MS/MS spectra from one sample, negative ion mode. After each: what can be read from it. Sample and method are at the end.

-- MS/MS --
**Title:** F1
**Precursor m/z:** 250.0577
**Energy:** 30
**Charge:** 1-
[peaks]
71.014(2)
80.965(3)
115.004(12) = C4H3O4-
134.047(100) = C5H4N5-
162.078(8) = C7H8N5-
188.057(4) = C8H6N5O-
206.068(6) = C8H8N5O2-
232.048(8) = C9H6N5O3-
250.059(16) = C9H8N5O4- (precursor)
ID: Tentatively 2-(9H-purin-6-ylamino)butanedioic acid, O=C(O)CC(Nc1ncnc2[nH]cnc12)C(=O)O (C9H9N5O4, [M-H]-). Class: Carboxylic acids and derivatives. Confidence 0.57. RT 60 s.
Chance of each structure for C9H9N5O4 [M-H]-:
57% 2-(9H-purin-6-ylamino)butanedioic acid, O=C(O)CC(Nc1ncnc2[nH]cnc12)C(=O)O
43% none of these

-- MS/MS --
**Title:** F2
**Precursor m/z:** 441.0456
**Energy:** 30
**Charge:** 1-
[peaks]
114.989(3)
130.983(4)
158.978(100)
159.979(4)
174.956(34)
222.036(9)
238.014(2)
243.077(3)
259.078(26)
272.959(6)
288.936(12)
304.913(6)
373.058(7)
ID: Likely inorganic or metal-containing ion. Confidence 0.80. RT 34 s.

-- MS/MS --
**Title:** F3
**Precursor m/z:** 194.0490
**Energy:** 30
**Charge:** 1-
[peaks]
44.998(1) = CHO2-
79.957(2)
80.965(2) = HO3S-
96.960(4) = HO4S-
106.981(2) = C2H3O3S-
112.937(1)
114.933(1)
124.007(1) = C2H6NO3S-
130.087(1) = C6H12NO2-
150.899(1)
158.847(1)
194.049(100) = C6H12NO4S- (precursor)
ID: [M-H]- of C6H13NO4S; a weak lead is MES, O=S(=O)(O)CCN1CCOCC1 or something close to it. Confidence 0.53. RT 78 s.
Chance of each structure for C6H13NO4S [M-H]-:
47% MES, O=S(=O)(O)CCN1CCOCC1
53% none of these

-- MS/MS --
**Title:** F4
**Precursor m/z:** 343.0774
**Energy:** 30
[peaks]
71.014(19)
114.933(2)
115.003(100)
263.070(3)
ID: No confident match or formula. RT 64 s.

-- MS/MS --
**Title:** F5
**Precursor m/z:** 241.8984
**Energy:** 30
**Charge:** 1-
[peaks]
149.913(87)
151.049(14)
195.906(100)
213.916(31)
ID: Likely inorganic or metal-containing ion. Confidence 0.65. RT 24 s.

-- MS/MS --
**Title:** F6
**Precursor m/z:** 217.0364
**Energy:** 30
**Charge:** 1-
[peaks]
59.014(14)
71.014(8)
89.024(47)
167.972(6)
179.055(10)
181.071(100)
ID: Not annotated. The spectrum may be mixed. RT 40 s.

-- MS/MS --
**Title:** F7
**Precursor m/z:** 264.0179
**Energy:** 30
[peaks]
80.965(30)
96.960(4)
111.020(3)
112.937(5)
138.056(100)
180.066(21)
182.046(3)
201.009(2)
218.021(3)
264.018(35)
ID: Ranked ion formulas (unconfirmed): C8H10NO7S- (59% of fragment height). Top candidate: [M-H]- of C8H11NO7S. If C8H10NO7S-: fragments: 138.056 C7H8NO2-, 96.960 HO4S-, 80.965 HO3S-. RT 62 s.

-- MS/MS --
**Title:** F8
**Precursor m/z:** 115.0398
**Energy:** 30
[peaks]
59.014(30) = C2H3O2-
66.013(8)
71.046(10)
71.050(46) = C4H7O-
115.040(100) = C5H7O3- (precursor)
ID: Ion C5H7O3-, likely [M-H]- of C5H8O3; structure open. Confidence 0.78. RT 27 s.
Chance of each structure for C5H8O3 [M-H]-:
37% 5-oxopentanoate, O=CCCCC(=O)O
5% Ethyl pyruvate, CCOC(=O)C(C)=O
4% 3-hydroxyprop-2-enyl acetate, CC(=O)OCC=CO
54% none of these

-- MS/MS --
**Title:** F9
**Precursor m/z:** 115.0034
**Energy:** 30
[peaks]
59.014(2)
71.014(100) = C3H3O2-
71.050(3)
74.025(2)
115.004(31) = C4H3O4- (precursor)
ID: [M-H]- of C4H4O4, probably Fumaric acid, O=C(O)C=CC(=O)O. Confidence 0.81. RT 64 s.
Chance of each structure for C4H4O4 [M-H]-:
81% Fumaric acid, O=C(O)C=CC(=O)O
19% none of these

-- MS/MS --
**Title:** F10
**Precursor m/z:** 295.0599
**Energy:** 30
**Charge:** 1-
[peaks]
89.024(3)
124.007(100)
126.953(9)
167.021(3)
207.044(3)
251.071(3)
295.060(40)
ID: Not annotated. RT 57 s.

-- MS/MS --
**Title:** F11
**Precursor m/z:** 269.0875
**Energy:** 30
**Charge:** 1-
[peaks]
89.024(100) = C3H5O3-
ID: Best ion formula, uncertain: C9H17O9-. This scan alone may not settle the call. Confidence 0.81. RT 47 s.

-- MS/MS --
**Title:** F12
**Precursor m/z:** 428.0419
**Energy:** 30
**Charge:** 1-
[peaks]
112.937(3)
128.035(5) = C5H6NO3-
143.046(8) = C5H7N2O3-
160.007(6) = C5H6NO3S-
167.864(66)
170.046(4)
175.018(3)
177.034(3)
185.874(12)
211.854(12)
227.067(3)
239.067(7) = C10H11N2O5-
252.953(56) = C5H3NO9S-•
256.992(2)
283.103(6)
296.088(23)
296.942(14)
314.099(20) = C12H16N3O7-
330.075(6) = C12H16N3O6S-
346.069(6)
348.086(100) = C12H18N3O7S-
428.043(5) = C12H18N3O10S2- (precursor)
ID: Ion C12H18N3O10S2-, likely [M-H]- of C12H19N3O10S2; structure open. Class: Carboxylic acids and derivatives. This scan alone may not settle the call. Confidence 0.92. RT 68 s.
Chance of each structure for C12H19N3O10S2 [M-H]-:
20% CC(=O)NC(CCC(=O)NC(CSS(=O)(=O)O)C(=O)NCC(=O)O)C(=O)O (in silico)
80% none of these

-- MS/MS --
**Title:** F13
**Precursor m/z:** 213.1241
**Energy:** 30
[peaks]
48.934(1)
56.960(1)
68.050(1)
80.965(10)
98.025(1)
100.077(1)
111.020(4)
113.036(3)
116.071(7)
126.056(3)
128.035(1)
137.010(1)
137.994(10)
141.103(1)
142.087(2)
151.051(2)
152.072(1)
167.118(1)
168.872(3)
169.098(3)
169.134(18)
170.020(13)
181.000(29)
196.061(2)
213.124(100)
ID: The ion is C10H17N2O3-. The spectrum may be mixed. RT 69 s.

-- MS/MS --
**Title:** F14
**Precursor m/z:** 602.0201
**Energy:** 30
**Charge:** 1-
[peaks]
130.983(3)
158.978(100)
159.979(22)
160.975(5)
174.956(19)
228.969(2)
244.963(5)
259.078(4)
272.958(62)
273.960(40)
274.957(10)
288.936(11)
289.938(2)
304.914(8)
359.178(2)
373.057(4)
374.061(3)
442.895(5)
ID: Likely inorganic or metal-containing ion. Confidence 0.65. RT 33 s.

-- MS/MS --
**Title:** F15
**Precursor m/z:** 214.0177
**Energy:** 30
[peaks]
80.965(100) = HO3S-
116.072(3)
122.894(3)
125.873(4)
140.012(2)
169.135(7)
170.137(3)
178.920(3)
186.895(3)
214.018(11) = C8H8NO4S- (precursor)
ID: Ion C8H8NO4S-, likely [M-H]- of C8H9NO4S; structure open. This scan alone may not settle the call. Confidence 0.88. RT 73 s.

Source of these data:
Organism or sample type: Mus musculus
Acquired on: Thermo Orbitrap Exploris 120
Preparation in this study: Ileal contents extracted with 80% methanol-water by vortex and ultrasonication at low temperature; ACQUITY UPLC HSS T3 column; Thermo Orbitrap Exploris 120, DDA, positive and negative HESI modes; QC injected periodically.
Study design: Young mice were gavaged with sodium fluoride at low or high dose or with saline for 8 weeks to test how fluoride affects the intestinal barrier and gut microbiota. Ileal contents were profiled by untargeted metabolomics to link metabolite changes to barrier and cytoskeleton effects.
Material: ileal contents
Treatment: saline control (gavage)
Strain: C57BL/6J
Time: 8 weeks
Dose: 0 mg/kg
Extract: 80% methanol-water
Dataset: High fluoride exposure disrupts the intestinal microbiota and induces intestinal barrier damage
